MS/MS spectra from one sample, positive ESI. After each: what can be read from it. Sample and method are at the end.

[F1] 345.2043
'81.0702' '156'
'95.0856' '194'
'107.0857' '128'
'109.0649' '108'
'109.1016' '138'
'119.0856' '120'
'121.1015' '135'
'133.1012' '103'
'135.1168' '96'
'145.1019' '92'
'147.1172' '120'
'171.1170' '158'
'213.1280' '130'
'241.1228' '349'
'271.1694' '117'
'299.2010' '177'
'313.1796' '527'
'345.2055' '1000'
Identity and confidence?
Best ion formula, uncertain: C21H29O4+. Elutes at 10.3 min.
Peak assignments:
81.0702 C6H9+
95.0856 C7H11+
107.0857 C8H11+
109.0649 C7H9O+
109.1016 C8H13+
119.0856 C9H11+
121.1015 C9H13+
133.1012 C10H13+
135.1168 C10H15+
145.1019 C11H13+
147.1172 C11H15+ (loss of C10H14O4)
171.1170 C13H15+ (loss of C8H14O4)
213.1280 C15H17O+ (loss of C6H12O3)
241.1228 C16H17O2+ (loss of C5H12O2)
271.1694 C18H23O2+ (loss of C3H6O2)
299.2010 C20H27O2+ (loss of CH2O2)
313.1796 C20H25O3+ (loss of CH4O)
345.2055 C21H29O4+ precursor

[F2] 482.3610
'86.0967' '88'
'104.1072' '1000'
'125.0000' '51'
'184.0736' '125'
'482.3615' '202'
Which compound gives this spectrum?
Likely the lipid LPC O-16:0 (C24H52NO6P, [M+H]+). Elutes at 10.2 min.
Peak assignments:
86.0967 C5H12N+
104.1072 C5H14NO+
125.0000 C2H6O4P+
184.0736 C5H15NO4P+
482.3615 C24H53NO6P+ precursor

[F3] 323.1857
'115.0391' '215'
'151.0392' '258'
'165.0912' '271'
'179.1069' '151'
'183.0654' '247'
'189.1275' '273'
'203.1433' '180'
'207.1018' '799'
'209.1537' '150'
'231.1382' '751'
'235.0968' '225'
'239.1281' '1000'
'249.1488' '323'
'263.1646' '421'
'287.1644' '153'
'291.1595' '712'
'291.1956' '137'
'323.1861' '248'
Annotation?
Likely formula C18H26O5 ([M+H]+, ion C18H27O5+). Elutes at 10.2 min.
Peak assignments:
115.0391 C5H7O3+
151.0392 C8H7O3+ (loss of C10H20O2)
165.0912 C10H13O2+ (loss of C8H14O3)
179.1069 C11H15O2+ (loss of C7H12O3)
183.0654 C9H11O4+ (loss of C9H16O)
189.1275 C13H17O+ (loss of C5H10O4)
203.1433 C14H19O+ (loss of C4H8O4)
207.1018 C12H15O3+ (loss of C6H12O2)
209.1537 C13H21O2+ (loss of C5H6O3)
231.1382 C15H19O2+ (loss of C3H8O3)
235.0968 C13H15O4+ (loss of C5H12O)
239.1281 C13H19O4+ (loss of C5H8O)
249.1488 C15H21O3+ (loss of C3H6O2)
263.1646 C16H23O3+ (loss of C2H4O2)
287.1644 C18H23O3+ (loss of 2 H2O)
291.1595 C17H23O4+ (loss of CH4O)
323.1861 C18H27O5+ precursor

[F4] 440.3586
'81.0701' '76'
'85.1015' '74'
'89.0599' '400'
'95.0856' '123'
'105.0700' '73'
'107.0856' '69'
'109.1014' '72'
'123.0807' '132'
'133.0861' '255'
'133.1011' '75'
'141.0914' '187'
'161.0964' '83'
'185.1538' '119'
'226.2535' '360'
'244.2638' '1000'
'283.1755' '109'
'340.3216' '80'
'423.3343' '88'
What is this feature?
The ion is C22H50NO7+. Likely class: Organooxygen compounds. A better scan would help confirm this. Elutes at 10.3 min.
Peak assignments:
81.0701 C6H9+
85.1015 C6H13+
89.0599 C4H9O2+
95.0856 C7H11+
105.0700 C8H9+
107.0856 C8H11+
109.1014 C8H13+
123.0807 C8H11O+
133.0861 C6H13O3+
133.1011 C10H13+
141.0914 C8H13O2+
161.0964 C11H13O+
185.1538 C11H21O2+
226.2535 C15H32N+
244.2638 C15H34NO+ (loss of C7H16O6)
283.1755 C12H27O7+ (loss of C10H23N)
340.3216 C21H42NO2+ (loss of CH8O5)

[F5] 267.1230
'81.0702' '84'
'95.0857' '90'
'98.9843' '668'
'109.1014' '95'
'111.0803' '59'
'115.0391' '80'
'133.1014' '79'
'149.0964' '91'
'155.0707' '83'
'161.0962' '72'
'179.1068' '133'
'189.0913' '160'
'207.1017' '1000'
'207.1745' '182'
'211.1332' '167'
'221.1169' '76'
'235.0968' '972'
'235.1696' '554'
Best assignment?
Likely formula C14H18O5 ([M+H]+, ion C14H19O5+). Elutes at 10.2 min.
Peak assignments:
81.0702 C6H9+ (loss of C8H10O5)
95.0857 C7H11+ (loss of C7H8O5)
109.1014 C8H13+ (loss of C6H6O5)
111.0803 C7H11O+ (loss of C7H8O4)
115.0391 C5H7O3+ (loss of C9H12O2)
133.1014 C10H13+ (loss of C4H6O5)
149.0964 C10H13O+ (loss of C4H6O4)
155.0707 C8H11O3+ (loss of C6H8O2)
161.0962 C11H13O+ (loss of C3H6O4)
179.1068 C11H15O2+ (loss of C3H4O3)
189.0913 C12H13O2+ (loss of C2H6O3)
207.1017 C12H15O3+ (loss of C2H4O2)
211.1332 C12H19O3+ (loss of C2O2)
221.1169 C13H17O3+ (loss of CH2O2)
235.0968 C13H15O4+ (loss of CH4O)

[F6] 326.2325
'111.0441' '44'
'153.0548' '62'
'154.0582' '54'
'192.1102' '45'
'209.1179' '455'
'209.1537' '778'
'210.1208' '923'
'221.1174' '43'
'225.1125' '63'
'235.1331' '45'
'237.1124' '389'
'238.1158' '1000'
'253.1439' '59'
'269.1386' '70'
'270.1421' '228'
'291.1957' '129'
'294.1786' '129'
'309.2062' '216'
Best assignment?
Best ion formula, uncertain: C18H32NO4+. Some main peaks are unassigned, so the spectrum may be mixed. Elutes at 10.1 min.

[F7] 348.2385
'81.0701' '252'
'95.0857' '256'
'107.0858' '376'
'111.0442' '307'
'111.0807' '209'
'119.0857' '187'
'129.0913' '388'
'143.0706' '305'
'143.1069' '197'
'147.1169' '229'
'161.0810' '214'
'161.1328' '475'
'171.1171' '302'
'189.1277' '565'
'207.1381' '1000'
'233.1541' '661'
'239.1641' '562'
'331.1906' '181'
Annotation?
Likely formula C17H30O6 ([M+NH4]+, ion C17H34NO6+). A better scan would help confirm this. Elutes at 10.1 min.
Peak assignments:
81.0701 C6H9+
95.0857 C7H11+
107.0858 C8H11+
111.0442 C6H7O2+
111.0807 C7H11O+
119.0857 C9H11+
129.0913 C7H13O2+
143.0706 C7H11O3+
143.1069 C8H15O2+
147.1169 C11H15+
161.0810 C7H13O4+ (loss of C10H21NO2)
161.1328 C12H17+ (loss of C5H17NO6)
171.1171 C13H15+ (loss of C4H19NO6)
189.1277 C13H17O+ (loss of C4H17NO5)
233.1541 C15H21O2+ (loss of C2H13NO4)
239.1641 C14H23O3+ (loss of C3H11NO3)

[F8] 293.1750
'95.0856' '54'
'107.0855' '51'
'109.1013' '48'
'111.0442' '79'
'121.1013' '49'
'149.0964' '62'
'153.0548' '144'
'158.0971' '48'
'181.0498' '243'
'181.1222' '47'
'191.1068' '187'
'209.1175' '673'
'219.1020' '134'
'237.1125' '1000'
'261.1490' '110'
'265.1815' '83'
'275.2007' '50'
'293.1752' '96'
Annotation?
Likely formula C17H24O4 ([M+H]+, ion C17H25O4+). Elutes at 10.1 min.
Peak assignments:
95.0856 C7H11+ (loss of C10H14O4)
107.0855 C8H11+ (loss of C9H14O4)
109.1013 C8H13+ (loss of C9H12O4)
111.0442 C6H7O2+ (loss of C11H18O2)
121.1013 C9H13+ (loss of C8H12O4)
149.0964 C10H13O+ (loss of C7H12O3)
153.0548 C8H9O3+ (loss of C9H16O)
181.0498 C9H9O4+ (loss of C8H16)
181.1222 C11H17O2+ (loss of C6H8O2)
191.1068 C12H15O2+ (loss of C5H10O2)
209.1175 C12H17O3+ (loss of C5H8O)
219.1020 C13H15O3+ (loss of C4H10O)
237.1125 C13H17O4+ (loss of C4H8)
261.1490 C16H21O3+ (loss of CH4O)
293.1752 C17H25O4+ precursor

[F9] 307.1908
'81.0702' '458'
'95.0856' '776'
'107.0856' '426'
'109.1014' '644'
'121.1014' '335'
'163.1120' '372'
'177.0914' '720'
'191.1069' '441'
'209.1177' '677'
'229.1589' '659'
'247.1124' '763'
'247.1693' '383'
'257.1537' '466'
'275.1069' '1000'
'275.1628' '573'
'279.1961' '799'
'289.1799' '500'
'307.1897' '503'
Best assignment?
The ion is C18H27O4+. Elutes at 10.3 min.
Peak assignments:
81.0702 C6H9+
95.0856 C7H11+
107.0856 C8H11+
109.1014 C8H13+ (loss of C10H14O4)
121.1014 C9H13+ (loss of C9H14O4)
163.1120 C11H15O+ (loss of C7H12O3)
177.0914 C11H13O2+ (loss of C7H14O2)
191.1069 C12H15O2+ (loss of C6H12O2)
209.1177 C12H17O3+ (loss of C6H10O)
229.1589 C16H21O+ (loss of C2H6O3)
247.1693 C16H23O2+ (loss of C2H4O2)
257.1537 C17H21O2+ (loss of CH6O2)
279.1961 C17H27O3+ (loss of CO)
289.1799 C18H25O3+ (loss of H2O)
307.1897 C18H27O4+ precursor

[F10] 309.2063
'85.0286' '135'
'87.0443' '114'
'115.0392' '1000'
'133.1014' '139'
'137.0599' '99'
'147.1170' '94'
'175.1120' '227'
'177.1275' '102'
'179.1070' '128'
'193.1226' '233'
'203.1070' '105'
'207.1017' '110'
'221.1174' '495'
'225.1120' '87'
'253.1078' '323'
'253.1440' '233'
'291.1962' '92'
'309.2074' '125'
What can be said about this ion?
Likely formula C18H28O4 ([M+H]+, ion C18H29O4+). Elutes at 10.2 min.
Peak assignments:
85.0286 C4H5O2+
87.0443 C4H7O2+
115.0392 C5H7O3+ (loss of C13H22O)
133.1014 C10H13+ (loss of C8H16O4)
137.0599 C8H9O2+ (loss of C10H20O2)
147.1170 C11H15+ (loss of C7H14O4)
175.1120 C12H15O+ (loss of C6H14O3)
177.1275 C12H17O+ (loss of C6H12O3)
179.1070 C11H15O2+ (loss of C7H14O2)
193.1226 C12H17O2+ (loss of C6H12O2)
207.1017 C12H15O3+ (loss of C6H14O)
221.1174 C13H17O3+ (loss of C5H12O)
225.1120 C12H17O4+ (loss of C6H12)
253.1440 C14H21O4+ (loss of C4H8)
291.1962 C18H27O3+ (loss of H2O)
309.2074 C18H29O4+ precursor

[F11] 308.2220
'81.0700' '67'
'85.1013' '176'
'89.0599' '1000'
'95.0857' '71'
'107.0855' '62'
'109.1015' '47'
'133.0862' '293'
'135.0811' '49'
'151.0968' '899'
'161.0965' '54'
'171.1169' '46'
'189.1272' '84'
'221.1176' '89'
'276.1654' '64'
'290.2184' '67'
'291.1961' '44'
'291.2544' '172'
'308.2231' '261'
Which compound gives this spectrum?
Best ion formula, uncertain: C18H30NO3+. A better scan would help confirm this. Elutes at 10.3 min.
Peak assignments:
81.0700 C6H9+
85.1013 C6H13+
95.0857 C7H11+
107.0855 C8H11+
109.1015 C8H13+ (loss of C10H17NO3)
135.0811 C9H11O+ (loss of C9H19NO2)
161.0965 C11H13O+ (loss of C7H17NO2)
189.1272 C13H17O+ (loss of C5H13NO2)
221.1176 C13H17O3+ (loss of C5H13N)
291.1961 C18H27O3+ (loss of NH3)
308.2231 C18H30NO3+ precursor

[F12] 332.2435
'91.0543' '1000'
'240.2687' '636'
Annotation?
The ion is C17H34NO5+. A better scan would help confirm this. Elutes at 10.1 min.
Peak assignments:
91.0543 C7H7+

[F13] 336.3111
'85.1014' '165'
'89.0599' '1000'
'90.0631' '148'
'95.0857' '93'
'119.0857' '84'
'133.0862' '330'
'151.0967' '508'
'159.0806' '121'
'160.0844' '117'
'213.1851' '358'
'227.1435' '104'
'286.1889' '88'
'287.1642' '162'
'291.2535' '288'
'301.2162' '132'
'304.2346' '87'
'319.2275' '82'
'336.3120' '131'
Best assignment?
[M+NH4]+ of C18H38O4; probably Triethylene Glycol Monododecyl Ether, CCCCCCCCCCCCOCCOCCOCCO or a near isomer. Elutes at 10.3 min.
Structure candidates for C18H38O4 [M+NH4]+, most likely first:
0.43 Triethylene Glycol Monododecyl Ether, CCCCCCCCCCCCOCCOCCOCCO
0.57 none of these
Peak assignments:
85.1014 C6H13+
95.0857 C7H11+
119.0857 C9H11+
151.0967 C6H15O4+ (loss of C12H27N)
291.2535 C16H35O4+ (loss of C2H7N)
336.3120 C18H42NO4+ precursor

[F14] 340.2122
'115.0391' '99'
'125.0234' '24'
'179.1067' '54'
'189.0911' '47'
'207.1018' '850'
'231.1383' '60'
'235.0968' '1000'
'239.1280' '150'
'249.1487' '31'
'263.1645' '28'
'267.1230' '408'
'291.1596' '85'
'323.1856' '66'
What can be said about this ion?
Best ion formula, uncertain: C18H30NO5+. Elutes at 10.2 min.
Peak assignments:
115.0391 C5H7O3+
179.1067 C11H15O2+ (loss of C7H15NO3)
207.1018 C12H15O3+ (loss of C6H15NO2)
231.1383 C15H19O2+ (loss of C3H11NO3)
239.1280 C13H19O4+ (loss of C5H11NO)
267.1230 C14H19O5+ (loss of C4H11N)
291.1596 C17H23O4+ (loss of CH7NO)
323.1856 C18H27O5+ (loss of NH3)

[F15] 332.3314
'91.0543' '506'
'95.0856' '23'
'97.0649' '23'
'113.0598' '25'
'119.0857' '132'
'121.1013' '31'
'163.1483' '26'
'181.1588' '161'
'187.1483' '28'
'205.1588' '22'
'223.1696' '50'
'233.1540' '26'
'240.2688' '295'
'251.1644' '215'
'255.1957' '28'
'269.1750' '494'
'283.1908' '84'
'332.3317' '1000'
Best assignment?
[M]+ of C23H42N; probably Benzyl-dimethyl-tetradecylammonium, CCCCCCCCCCCCCC[N+](C)(C)Cc1ccccc1 or a near isomer. Elutes at 10.1 min.

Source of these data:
Source given for the study: Ocean Environmental Samples
Acquired on: Q Exactive
Sample: method: Q Exactive LC-MS
Title: 220420 PlumesBlooms EnvMetabOrbi
Repository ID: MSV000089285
